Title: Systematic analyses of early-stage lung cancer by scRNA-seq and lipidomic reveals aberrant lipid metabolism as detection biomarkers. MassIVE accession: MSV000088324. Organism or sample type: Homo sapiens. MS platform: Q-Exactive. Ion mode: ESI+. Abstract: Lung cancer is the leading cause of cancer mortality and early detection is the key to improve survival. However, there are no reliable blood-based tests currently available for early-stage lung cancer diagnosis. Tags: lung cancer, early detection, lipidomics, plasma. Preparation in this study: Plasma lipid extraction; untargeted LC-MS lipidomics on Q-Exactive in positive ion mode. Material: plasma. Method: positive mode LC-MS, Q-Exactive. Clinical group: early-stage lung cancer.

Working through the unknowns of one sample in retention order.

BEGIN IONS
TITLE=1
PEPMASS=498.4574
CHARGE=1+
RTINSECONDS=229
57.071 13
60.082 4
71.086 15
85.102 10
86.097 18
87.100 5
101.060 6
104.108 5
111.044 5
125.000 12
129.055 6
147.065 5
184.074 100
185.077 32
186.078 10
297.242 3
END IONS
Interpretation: Low-mass fragments fit 86.097 C5H12N+, 85.102 C6H13+, 71.086 C5H11+, 57.071 C4H9+. No confident formula. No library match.

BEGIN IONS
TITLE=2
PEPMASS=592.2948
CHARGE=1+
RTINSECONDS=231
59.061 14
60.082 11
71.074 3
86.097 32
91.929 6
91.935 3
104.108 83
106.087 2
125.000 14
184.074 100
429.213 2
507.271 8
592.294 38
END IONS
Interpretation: Low-mass fragments fit 104.108 C5H14NO+, 86.097 C5H12N+, 60.082 C3H10N+, 59.061 C2H7N2+. Possible markers: 104.108 (choline). No confident formula. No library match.

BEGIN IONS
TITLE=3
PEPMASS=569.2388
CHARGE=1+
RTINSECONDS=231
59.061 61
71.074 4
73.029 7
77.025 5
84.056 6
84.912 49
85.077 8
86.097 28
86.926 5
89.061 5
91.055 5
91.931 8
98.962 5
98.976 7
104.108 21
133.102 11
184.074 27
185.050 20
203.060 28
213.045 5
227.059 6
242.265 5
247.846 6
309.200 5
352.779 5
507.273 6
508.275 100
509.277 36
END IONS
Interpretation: Low-mass fragments fit 133.102 C10H13+, 104.108 C5H14NO+, 86.097 C5H12N+, 85.077 C4H9N2+, 59.061 C2H7N2+. Possible markers: 104.108 (choline). No confident formula. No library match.
